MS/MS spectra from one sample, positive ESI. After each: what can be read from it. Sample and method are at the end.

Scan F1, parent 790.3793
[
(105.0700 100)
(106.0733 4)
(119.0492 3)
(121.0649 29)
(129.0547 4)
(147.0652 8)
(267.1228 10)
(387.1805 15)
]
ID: C44H56NO12+; most likely C22H26O6 as [2M+NH4]+. No structure assigned. This ion alone may not settle the call. Observed at 5.8 min.
Fragment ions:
  105.0700: C8H9+
  121.0649: C8H9O+
  129.0547: C6H9O3+
  147.0652: C6H11O4+
  267.1228: C14H19O5+
  387.1805: C22H27O6+

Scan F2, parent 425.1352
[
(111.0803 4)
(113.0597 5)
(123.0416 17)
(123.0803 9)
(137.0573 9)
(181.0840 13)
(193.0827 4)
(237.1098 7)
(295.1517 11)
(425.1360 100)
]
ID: Unknown. Observed at 5.9 min.

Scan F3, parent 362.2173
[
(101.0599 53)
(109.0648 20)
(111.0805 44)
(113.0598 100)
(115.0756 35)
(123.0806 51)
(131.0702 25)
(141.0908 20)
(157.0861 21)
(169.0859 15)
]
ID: C17H32NO7+; most likely C17H28O7 as [M+NH4]+. No structure assigned. Observed at 6.2 min.
Fragment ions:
  101.0599: C5H9O2+
  109.0648: C7H9O+
  111.0805: C7H11O+
  113.0598: C6H9O2+
  115.0756: C6H11O2+
  131.0702: C6H11O3+
  141.0908: C8H13O2+
  157.0861: C8H13O3+
  169.0859: C9H13O3+ (C8H19NO4 lost)

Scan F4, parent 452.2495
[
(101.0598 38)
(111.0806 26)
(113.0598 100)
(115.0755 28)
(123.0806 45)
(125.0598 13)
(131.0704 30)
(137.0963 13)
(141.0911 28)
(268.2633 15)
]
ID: Best ion formula, uncertain: C20H38NO10+. Observed at 6.5 min.
Fragment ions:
  101.0598: C5H9O2+
  111.0806: C7H11O+
  113.0598: C6H9O2+
  115.0755: C6H11O2+
  125.0598: C7H9O2+
  131.0704: C6H11O3+
  137.0963: C9H13O+
  141.0911: C8H13O2+
  268.2633: C17H34NO+ (C3H4O9 lost)

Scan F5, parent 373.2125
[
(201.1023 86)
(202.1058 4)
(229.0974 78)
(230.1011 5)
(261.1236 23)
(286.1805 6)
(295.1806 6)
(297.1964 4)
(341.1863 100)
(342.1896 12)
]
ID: Best ion formula, uncertain: C21H29N2O4+. Observed at 6.7 min.
Fragment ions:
  201.1023: C12H13N2O+ (C9H16O3 lost)
  229.0974: C13H13N2O2+ (C8H16O2 lost)
  261.1236: C14H17N2O3+ (C7H12O lost)
  286.1805: C18H24NO2+ (C3H5NO2 lost)
  295.1806: C19H23N2O+ (C2H6O3 lost)
  341.1863: C20H25N2O3+ (CH4O lost)

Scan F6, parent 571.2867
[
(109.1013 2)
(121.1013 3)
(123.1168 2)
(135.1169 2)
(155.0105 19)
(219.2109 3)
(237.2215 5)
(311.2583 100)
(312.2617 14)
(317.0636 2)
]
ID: A weak lead: LPI 16:1, C25H47O12P, [M+H]+. Observed at 6.9 min.
Fragment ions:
  155.0105: C3H8O5P+
  237.2215: C16H29O+
  311.2583: C19H35O3+

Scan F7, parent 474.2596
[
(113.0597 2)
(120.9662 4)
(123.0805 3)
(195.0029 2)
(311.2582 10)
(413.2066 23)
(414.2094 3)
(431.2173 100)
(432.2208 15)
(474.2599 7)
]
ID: A weak lead: LPE 16:1, C21H42NO7P, [M+Na]+. Observed at 6.9 min.
Fragment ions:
  311.2582: C19H35O3+ (C2H7NNaO4P lost)
  413.2066: C19H35NaO6P+ (C2H7NO lost)
  431.2173: C19H37NaO7P+ (C2H5N lost)
  474.2599: C21H42NNaO7P+ (precursor)

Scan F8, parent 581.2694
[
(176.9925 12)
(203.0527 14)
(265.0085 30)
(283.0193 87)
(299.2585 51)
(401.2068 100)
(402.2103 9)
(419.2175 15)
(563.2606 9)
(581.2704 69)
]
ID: Likely the lipid LPI 15:0 (C24H47O12P, [M+Na]+). Observed at 7.0 min.
Fragment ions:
  176.9925: C3H7NaO5P+
  203.0527: C6H12NaO6+
  265.0085: C6H11NaO8P+
  283.0193: C6H13NaO9P+
  299.2585: C18H35O3+
  401.2068: C18H35NaO6P+ (C6H12O6 lost)
  419.2175: C18H37NaO7P+ (C6H10O5 lost)
  563.2606: C24H45NaO11P+ (H2O lost)
  581.2704: C24H47NaO12P+ (precursor)

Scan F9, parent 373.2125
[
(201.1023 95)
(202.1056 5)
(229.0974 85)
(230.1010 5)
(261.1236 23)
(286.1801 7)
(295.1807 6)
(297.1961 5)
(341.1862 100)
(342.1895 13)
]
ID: Best ion formula, uncertain: C21H29N2O4+. Observed at 7.1 min.
Fragment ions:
  201.1023: C12H13N2O+ (C9H16O3 lost)
  229.0974: C13H13N2O2+ (C8H16O2 lost)
  261.1236: C14H17N2O3+ (C7H12O lost)
  286.1801: C18H24NO2+ (C3H5NO2 lost)
  295.1807: C19H23N2O+ (C2H6O3 lost)
  297.1961: C19H25N2O+ (C2H4O3 lost)
  341.1862: C20H25N2O3+ (CH4O lost)

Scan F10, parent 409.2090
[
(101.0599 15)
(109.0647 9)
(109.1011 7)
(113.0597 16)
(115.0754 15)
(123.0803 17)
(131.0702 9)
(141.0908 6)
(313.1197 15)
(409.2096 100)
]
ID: C22H30N2NaO4+; most likely C22H30N2O4 as [M+Na]+. No structure assigned. This ion alone may not settle the call. Observed at 7.1 min.
Fragment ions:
  101.0599: C5H9O2+
  109.0647: C7H9O+
  109.1011: C8H13+
  113.0597: C6H9O2+
  115.0754: C6H11O2+
  131.0702: C6H11O3+
  141.0908: C8H13O2+
  409.2096: C22H30N2NaO4+ (precursor)

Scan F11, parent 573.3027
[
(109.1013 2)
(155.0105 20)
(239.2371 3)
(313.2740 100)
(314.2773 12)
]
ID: Likely the lipid LPI 16:0 (C25H49O12P, [M+H]+). Observed at 7.3 min.
Fragment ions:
  155.0105: C3H8O5P+
  313.2740: C19H37O3+

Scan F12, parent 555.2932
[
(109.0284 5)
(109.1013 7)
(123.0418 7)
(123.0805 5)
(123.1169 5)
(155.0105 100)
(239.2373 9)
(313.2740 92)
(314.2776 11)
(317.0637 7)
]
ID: Likely the lipid LPI 16:0 (C25H49O12P, [M+H-H2O]+). A better scan would help confirm this. Observed at 7.3 min.
Fragment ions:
  109.0284: C6H5O2+
  109.1013: C8H13+
  123.1169: C9H15+
  155.0105: C3H8O5P+
  239.2373: C16H31O+
  313.2740: C19H37O3+
  317.0637: C9H18O10P+

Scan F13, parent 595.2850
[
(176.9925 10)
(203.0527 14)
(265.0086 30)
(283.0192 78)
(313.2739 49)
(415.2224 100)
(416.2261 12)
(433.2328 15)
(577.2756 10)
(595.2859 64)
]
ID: Likely the lipid LPI 16:0 (C25H49O12P, [M+Na]+). Observed at 7.3 min.
Fragment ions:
  176.9925: C3H7NaO5P+
  203.0527: C6H12NaO6+
  265.0086: C6H11NaO8P+
  283.0192: C6H13NaO9P+
  313.2739: C19H37O3+
  415.2224: C19H37NaO6P+ (C6H12O6 lost)
  433.2328: C19H39NaO7P+ (C6H10O5 lost)
  577.2756: C25H47NaO11P+ (H2O lost)
  595.2859: C25H49NaO12P+ (precursor)

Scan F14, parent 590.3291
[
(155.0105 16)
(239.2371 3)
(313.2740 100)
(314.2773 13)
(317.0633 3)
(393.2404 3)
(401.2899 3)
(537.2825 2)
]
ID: Likely the lipid LPI 16:0 (C25H49O12P, [M+NH4]+). Observed at 7.3 min.
Fragment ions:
  155.0105: C3H8O5P+
  313.2740: C19H37O3+

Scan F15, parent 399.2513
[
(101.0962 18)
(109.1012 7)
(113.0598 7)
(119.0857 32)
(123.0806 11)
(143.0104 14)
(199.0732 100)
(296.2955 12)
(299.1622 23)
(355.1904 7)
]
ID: Likely Tri(butoxyethyl)phosphate, CCCCOCCOP(=O)(OCCOCCCC)OCCOCCCC (C18H39O7P, [M+H]+). Observed at 7.5 min.
Fragment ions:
  101.0962: C6H13O+ from *CCOCCCC
  109.1012: C8H13+
  113.0598: C6H9O2+
  119.0857: C9H11+
  143.0104: C2H8O5P+
  199.0732: C6H16O5P+
  299.1622: C12H28O6P+ from *OP(=O)(OCCOCCCC)OCCOCCCC
Chance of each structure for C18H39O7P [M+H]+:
  Tri(butoxyethyl)phosphate, CCCCOCCOP(=O)(OCCOCCCC)OCCOCCCC: 0.87
  none of these: 0.13

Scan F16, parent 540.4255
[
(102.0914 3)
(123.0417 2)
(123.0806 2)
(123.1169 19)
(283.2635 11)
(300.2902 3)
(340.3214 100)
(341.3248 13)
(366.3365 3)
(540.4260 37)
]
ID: C31H58NO6+; most likely C31H57NO6 as [M+H]+. No structure assigned. Observed at 7.6 min.
Fragment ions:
  123.1169: C9H15+
  283.2635: C18H35O2+
  340.3214: C21H42NO2+
  540.4260: C31H58NO6+ (precursor)
Chance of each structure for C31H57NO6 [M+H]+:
  CCCCCCCCCCCCCCCC(=O)OCCN1C(C)(C)CC(OC(=O)CCC(=O)O)CC1(C)C (in silico): 0.23
  none of these: 0.77

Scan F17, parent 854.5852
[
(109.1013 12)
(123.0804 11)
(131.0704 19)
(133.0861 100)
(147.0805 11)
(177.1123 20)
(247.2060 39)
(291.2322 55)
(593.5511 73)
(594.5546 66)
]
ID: Likely CCCCCCCCCc1ccc(OCCOCCOCCOCCOCCOCCOCCOCCOCCOCCOCCOCCOCCOCCO)cc1 (C43H80O15, [M+NH4]+). Observed at 7.6 min.
Fragment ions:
  109.1013: C8H13+
  131.0704: C6H11O3+
  133.0861: C6H13O3+ from *CCOCCOCCO
  147.0805: C10H11O+
  177.1123: C8H17O4+ from *CCOCCOCCOCCO
  247.2060: C17H27O+ from *CCOc1ccc(CCCCCCCCC)cc1
  291.2322: C19H31O2+ from *CCOCCOc1ccc(CCCCCCCCC)cc1
  593.5511: C38H73O4+
Chance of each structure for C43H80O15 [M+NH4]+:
  CCCCCCCCCc1ccc(OCCOCCOCCOCCOCCOCCOCCOCCOCCOCCOCCOCCOCCOCCO)cc1: 0.70
  none of these: 0.30

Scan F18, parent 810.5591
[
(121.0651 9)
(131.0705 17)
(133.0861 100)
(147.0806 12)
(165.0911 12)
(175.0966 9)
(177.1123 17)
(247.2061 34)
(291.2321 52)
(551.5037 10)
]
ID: [M+NH4]+ of C41H76O14; a weak lead is CCCCCCCCCc1ccc(OCCOCCOCCOCCOCCOCCOCCOCCOCCOCCOCCOCCOCCO)cc1 or something close to it. Observed at 7.6 min.
Fragment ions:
  121.0651: C8H9O+
  131.0705: C6H11O3+
  133.0861: C6H13O3+
  147.0806: C10H11O+
  165.0911: C10H13O2+
  175.0966: C8H15O4+
  177.1123: C8H17O4+
  247.2061: C17H27O+
  291.2321: C19H31O2+
  551.5037: C35H67O4+
Chance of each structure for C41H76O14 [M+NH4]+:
  CCCCCCCCCc1ccc(OCCOCCOCCOCCOCCOCCOCCOCCOCCOCCOCCOCCOCCO)cc1: 0.38
  CCC(C)CCC(CC)c1ccc(OCCOCCOCCOCCOCCOCCOCCOCCOCCOCCOCCOCCOCCO)cc1: 0.06
  CCCCCCC(C)(C)c1ccc(OCCOCCOCCOCCOCCOCCOCCOCCOCCOCCOCCOCCOCCO)cc1: 0.05
  CCCCCC(C)(CC)c1ccc(OCCOCCOCCOCCOCCOCCOCCOCCOCCOCCOCCOCCOCCO)cc1: 0.04
  none of these: 0.47

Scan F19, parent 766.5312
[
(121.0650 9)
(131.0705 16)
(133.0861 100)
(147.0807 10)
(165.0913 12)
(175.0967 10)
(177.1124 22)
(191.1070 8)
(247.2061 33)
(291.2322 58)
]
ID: [M+NH4]+ of C39H72O13; a weak lead is CCCCCCCCCc1ccc(OCCOCCOCCOCCOCCOCCOCCOCCOCCOCCOCCOCCO)cc1 or something close to it. Observed at 7.6 min.
Fragment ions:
  121.0650: C8H9O+
  131.0705: C6H11O3+
  133.0861: C6H13O3+
  147.0807: C10H11O+
  165.0913: C10H13O2+
  175.0967: C8H15O4+
  177.1124: C8H17O4+
  191.1070: C12H15O2+
  247.2061: C17H27O+
  291.2322: C19H31O2+
Chance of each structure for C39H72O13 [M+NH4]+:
  CCCCCCCCCc1ccc(OCCOCCOCCOCCOCCOCCOCCOCCOCCOCCOCCOCCO)cc1: 0.36
  CCC(C)CCC(CC)c1ccc(OCCOCCOCCOCCOCCOCCOCCOCCOCCOCCOCCOCCO)cc1: 0.04
  CCCCCCC(C)(C)c1ccc(OCCOCCOCCOCCOCCOCCOCCOCCOCCOCCOCCOCCO)cc1: 0.03
  none of these: 0.57

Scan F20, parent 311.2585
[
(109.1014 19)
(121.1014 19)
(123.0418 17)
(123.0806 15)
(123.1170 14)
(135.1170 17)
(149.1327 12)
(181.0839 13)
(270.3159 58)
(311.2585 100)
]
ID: Best ion formula, uncertain: C19H35O3+. Observed at 7.6 min.
Fragment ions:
  109.1014: C8H13+
  121.1014: C9H13+ (C10H22O3 lost)
  123.1170: C9H15+ (C10H20O3 lost)
  135.1170: C10H15+ (C9H20O3 lost)
  149.1327: C11H17+ (C8H18O3 lost)
  311.2585: C19H35O3+ (precursor)

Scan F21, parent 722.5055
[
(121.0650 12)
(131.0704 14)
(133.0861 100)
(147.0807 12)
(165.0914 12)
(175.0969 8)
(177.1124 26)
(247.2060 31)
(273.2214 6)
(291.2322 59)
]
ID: [M+NH4]+ of C37H68O12; a weak lead is CCCCCCCCCc1ccc(OCCOCCOCCOCCOCCOCCOCCOCCOCCOCCOCCO)cc1 or something close to it. Observed at 7.6 min.
Fragment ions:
  121.0650: C8H9O+
  131.0704: C6H11O3+
  133.0861: C6H13O3+
  147.0807: C10H11O+
  165.0914: C10H13O2+
  175.0969: C8H15O4+
  177.1124: C8H17O4+
  247.2060: C17H27O+
  273.2214: C19H29O+
  291.2322: C19H31O2+
Chance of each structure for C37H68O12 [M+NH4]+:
  CCCCCCCCCc1ccc(OCCOCCOCCOCCOCCOCCOCCOCCOCCOCCOCCO)cc1: 0.39
  CCCCCCC(C)(C)c1ccc(OCCOCCOCCOCCOCCOCCOCCOCCOCCOCCOCCO)cc1: 0.05
  CCC(C)CCC(CC)c1ccc(OCCOCCOCCOCCOCCOCCOCCOCCOCCOCCOCCO)cc1: 0.05
  CCCCCC(C)(CC)c1ccc(OCCOCCOCCOCCOCCOCCOCCOCCOCCOCCOCCO)cc1: 0.04
  none of these: 0.47

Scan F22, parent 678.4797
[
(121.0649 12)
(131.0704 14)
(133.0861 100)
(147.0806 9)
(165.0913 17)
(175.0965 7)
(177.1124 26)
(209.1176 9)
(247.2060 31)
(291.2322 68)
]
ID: [M+NH4]+ of C35H64O11; a weak lead is CCCCCCCCCc1ccc(OCCOCCOCCOCCOCCOCCOCCOCCOCCOCCO)cc1 or something close to it. Observed at 7.6 min.
Fragment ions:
  121.0649: C8H9O+
  131.0704: C6H11O3+
  133.0861: C6H13O3+
  147.0806: C10H11O+
  165.0913: C10H13O2+
  175.0965: C8H15O4+
  177.1124: C8H17O4+
  209.1176: C12H17O3+
  247.2060: C17H27O+
  291.2322: C19H31O2+
Chance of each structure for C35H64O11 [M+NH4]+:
  CCCCCCCCCc1ccc(OCCOCCOCCOCCOCCOCCOCCOCCOCCOCCO)cc1: 0.34
  CC(C)CC(C)CC(C)c1ccc(OCCOCCOCCOCCOCCOCCOCCOCCOCCOCCO)cc1: 0.06
  CCC(C)CCC(CC)c1ccc(OCCOCCOCCOCCOCCOCCOCCOCCOCCOCCO)cc1: 0.06
  CCCCCCC(C)(C)c1ccc(OCCOCCOCCOCCOCCOCCOCCOCCOCCOCCO)cc1: 0.04
  CC(C)CCCCCCc1ccc(OCCOCCOCCOCCOCCOCCOCCOCCOCCOCCO)cc1: 0.03
  none of these: 0.47

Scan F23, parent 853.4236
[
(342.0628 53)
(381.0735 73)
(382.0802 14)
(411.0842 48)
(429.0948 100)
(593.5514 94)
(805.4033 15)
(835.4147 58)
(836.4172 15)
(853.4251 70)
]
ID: Mass differences fit H2O to 835.4147. Observed at 7.7 min.

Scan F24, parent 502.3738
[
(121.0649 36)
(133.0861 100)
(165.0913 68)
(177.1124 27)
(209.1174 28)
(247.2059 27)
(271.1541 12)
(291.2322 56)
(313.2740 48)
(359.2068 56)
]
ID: [M+NH4]+ of C27H48O7; a weak lead is CCCCCCCCCc1ccc(OCCOCCOCCOCCOCCOCCO)cc1 or something close to it. Observed at 7.7 min.
Fragment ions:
  121.0649: C8H9O+
  165.0913: C10H13O2+
  209.1174: C12H17O3+
  247.2059: C17H27O+
  271.1541: C14H23O5+
  313.2740: C19H37O3+ (C8H15NO4 lost)
  359.2068: C18H31O7+ (C9H21N lost)
Chance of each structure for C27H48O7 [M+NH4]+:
  CCCCCCCCCc1ccc(OCCOCCOCCOCCOCCOCCO)cc1: 0.37
  CCCCCCC(C)(C)c1ccc(OCCOCCOCCOCCOCCOCCO)cc1: 0.29
  CCC(C)CCC(CC)c1ccc(OCCOCCOCCOCCOCCOCCO)cc1: 0.04
  none of these: 0.30

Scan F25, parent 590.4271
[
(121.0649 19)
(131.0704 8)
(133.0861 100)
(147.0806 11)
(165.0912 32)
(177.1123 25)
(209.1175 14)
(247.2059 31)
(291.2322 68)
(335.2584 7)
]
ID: [M+NH4]+ of C31H56O9; a weak lead is CCCCCCCCCc1ccc(OCCOCCOCCOCCOCCOCCOCCOCCO)cc1 or something close to it. Observed at 7.7 min.
Fragment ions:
  121.0649: C8H9O+
  131.0704: C6H11O3+
  147.0806: C10H11O+
  165.0912: C10H13O2+
  209.1175: C12H17O3+
  247.2059: C17H27O+
  291.2322: C19H31O2+
Chance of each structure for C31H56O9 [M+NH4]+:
  CCCCCCCCCc1ccc(OCCOCCOCCOCCOCCOCCOCCOCCO)cc1: 0.32
  CCCCCCC(C)(C)c1ccc(OCCOCCOCCOCCOCCOCCOCCOCCO)cc1: 0.06
  CCC(C)CCC(CC)c1ccc(OCCOCCOCCOCCOCCOCCOCCOCCO)cc1: 0.04
  CCCCC(CCCC)c1ccc(OCCOCCOCCOCCOCCOCCOCCOCCO)cc1: 0.04
  CCCCCC(C)(CC)c1ccc(OCCOCCOCCOCCOCCOCCOCCOCCO)cc1: 0.03
  none of these: 0.51

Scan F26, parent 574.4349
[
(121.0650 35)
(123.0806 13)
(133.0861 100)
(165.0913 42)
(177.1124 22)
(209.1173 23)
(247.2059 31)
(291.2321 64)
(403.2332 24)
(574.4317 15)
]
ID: Best ion formula, uncertain: C31H60NO8+. The call may need more than this one scan. Observed at 7.7 min.
Fragment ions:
  121.0650: C8H9O+
  165.0913: C10H13O2+
  209.1173: C12H17O3+
  247.2059: C17H27O+
  291.2321: C19H31O2+
  403.2332: C20H35O8+ (C11H25N lost)
  574.4317: C31H60NO8+ (precursor)

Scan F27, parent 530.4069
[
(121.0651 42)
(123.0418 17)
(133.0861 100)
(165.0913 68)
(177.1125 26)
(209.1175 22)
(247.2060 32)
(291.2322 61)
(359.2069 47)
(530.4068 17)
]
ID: By mass alone: 133.0861 C6H13O3+, 121.0651 C8H9O+. Observed at 7.7 min.

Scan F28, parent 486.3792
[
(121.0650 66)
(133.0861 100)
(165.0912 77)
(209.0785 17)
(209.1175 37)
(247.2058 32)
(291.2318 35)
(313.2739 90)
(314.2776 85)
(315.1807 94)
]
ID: Best ion formula, uncertain: C27H52NO6+. Observed at 7.7 min.
Fragment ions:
  121.0650: C8H9O+
  165.0912: C10H13O2+
  209.1175: C12H17O3+
  247.2058: C17H27O+
  313.2739: C19H37O3+ (C8H15NO3 lost)
  315.1807: C16H27O6+ (C11H25N lost)

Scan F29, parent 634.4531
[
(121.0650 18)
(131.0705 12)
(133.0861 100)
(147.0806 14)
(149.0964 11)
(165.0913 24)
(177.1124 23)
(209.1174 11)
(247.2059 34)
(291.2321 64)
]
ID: Tentatively Nonoxynol-9, CCCCCCCCCc1ccc(OCCOCCOCCOCCOCCOCCOCCOCCOCCO)cc1 (C33H60O10, [M+NH4]+). Likely class: Phenol ethers. Observed at 7.7 min.
Fragment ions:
  121.0650: C8H9O+
  131.0705: C6H11O3+
  133.0861: C6H13O3+
  147.0806: C10H11O+
  149.0964: C10H13O+
  165.0913: C10H13O2+
  177.1124: C8H17O4+
  209.1174: C12H17O3+
  247.2059: C17H27O+
  291.2321: C19H31O2+
Chance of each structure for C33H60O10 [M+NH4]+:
  Nonoxynol-9, CCCCCCCCCc1ccc(OCCOCCOCCOCCOCCOCCOCCOCCOCCO)cc1: 0.64
  CCC(C)CC(C)(CC)c1ccc(OCCOCCOCCOCCOCCOCCOCCOCCOCCO)cc1: 0.06
  CCC(C)CCC(CC)c1ccc(OCCOCCOCCOCCOCCOCCOCCOCCOCCO)cc1: 0.05
  CCCCCCC(C)(C)c1ccc(OCCOCCOCCOCCOCCOCCOCCOCCOCCO)cc1: 0.04
  none of these: 0.21

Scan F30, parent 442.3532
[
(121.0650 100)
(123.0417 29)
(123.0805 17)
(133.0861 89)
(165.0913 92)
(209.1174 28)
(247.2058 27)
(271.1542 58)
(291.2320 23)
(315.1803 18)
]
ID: C25H48NO5+; most likely C25H44O5 as [M+NH4]+. No structure assigned. Observed at 7.7 min.
Fragment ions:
  121.0650: C8H9O+
  165.0913: C10H13O2+
  209.1174: C12H17O3+
  271.1542: C14H23O5+ (C11H25N lost)

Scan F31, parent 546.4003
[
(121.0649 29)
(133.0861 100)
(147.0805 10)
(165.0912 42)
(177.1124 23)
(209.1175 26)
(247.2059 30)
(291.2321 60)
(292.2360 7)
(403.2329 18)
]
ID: [M+NH4]+ of C29H52O8; a weak lead is CCCCCCCCCc1ccc(OCCOCCOCCOCCOCCOCCOCCO)cc1 or something close to it. Observed at 7.8 min.
Fragment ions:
  121.0649: C8H9O+
  147.0805: C10H11O+
  165.0912: C10H13O2+
  209.1175: C12H17O3+
  247.2059: C17H27O+
  291.2321: C19H31O2+
  403.2329: C20H35O8+ (C9H21N lost)
Chance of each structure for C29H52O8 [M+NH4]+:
  CCCCCCCCCc1ccc(OCCOCCOCCOCCOCCOCCOCCO)cc1: 0.21
  CCCCCCC(C)(C)c1ccc(OCCOCCOCCOCCOCCOCCOCCO)cc1: 0.17
  none of these: 0.62

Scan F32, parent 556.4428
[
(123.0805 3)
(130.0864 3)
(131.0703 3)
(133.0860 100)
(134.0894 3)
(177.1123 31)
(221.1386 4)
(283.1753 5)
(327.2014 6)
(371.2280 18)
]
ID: [M+NH4]+ of C28H58O9; a weak lead is Octaethylene glycol monododecyl ether, CCCCCCCCCCCCOCCOCCOCCOCCOCCOCCOCCOCCO or something close to it. Observed at 7.8 min.
Fragment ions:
  133.0860: C6H13O3+
  177.1123: C8H17O4+
  283.1753: C12H27O7+
  327.2014: C14H31O8+
  371.2280: C16H35O9+ (C12H27N lost)
Chance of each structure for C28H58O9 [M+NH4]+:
  Octaethylene glycol monododecyl ether, CCCCCCCCCCCCOCCOCCOCCOCCOCCOCCOCCOCCO: 0.68
  none of these: 0.32

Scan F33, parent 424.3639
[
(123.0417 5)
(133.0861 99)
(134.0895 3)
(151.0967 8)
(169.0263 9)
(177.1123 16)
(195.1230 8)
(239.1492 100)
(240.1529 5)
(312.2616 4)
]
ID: Likely Laureth-5, CCCCCCCCCCCCOCCOCCOCCOCCOCCO or a close isomer (C22H46O6, [M+NH4]+). Observed at 7.8 min.
Fragment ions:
  151.0967: C6H15O4+
  195.1230: C8H19O5+
  239.1492: C10H23O6+ (C12H27N lost)
Chance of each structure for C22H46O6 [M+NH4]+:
  Laureth-5, CCCCCCCCCCCCOCCOCCOCCOCCOCCO: 0.44
  CCCCCCCCCCC(C)OCCOCCOCCOCCOCCO: 0.17
  CCCCCCCCCC(CC)OCCOCCOCCOCCOCCO: 0.04
  CCCCCCCC(CCCC)OCCOCCOCCOCCOCCO: 0.03
  none of these: 0.32

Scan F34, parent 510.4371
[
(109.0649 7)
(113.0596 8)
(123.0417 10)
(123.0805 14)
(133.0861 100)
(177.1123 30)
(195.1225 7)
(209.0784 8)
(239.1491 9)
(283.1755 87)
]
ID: C27H60NO7+; most likely C27H56O7 as [M+NH4]+. No structure assigned. Observed at 8.0 min.
Fragment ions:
  109.0649: C7H9O+
  113.0596: C6H9O2+
  195.1225: C8H19O5+
  239.1491: C10H23O6+
  283.1755: C12H27O7+
Chance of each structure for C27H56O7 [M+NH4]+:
  CCCCCCCCCCCCCCCOCCOCCOCCOCCOCCOCCO: 0.33
  CCCCCCCCCCCCCC(C)OCCOCCOCCOCCOCCOCCO (in silico): 0.06
  none of these: 0.61

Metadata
Species: Streptomyces sp.
MS platform: Q Exactive
Study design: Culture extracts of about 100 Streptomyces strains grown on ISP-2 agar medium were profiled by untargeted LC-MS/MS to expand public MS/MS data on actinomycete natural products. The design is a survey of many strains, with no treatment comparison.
Sample: extract: methanol; time: 14 days; method: C18 reversed phase, positive mode DDA, Q Exactive; medium: ISP-2 agar; material: culture extract
Study: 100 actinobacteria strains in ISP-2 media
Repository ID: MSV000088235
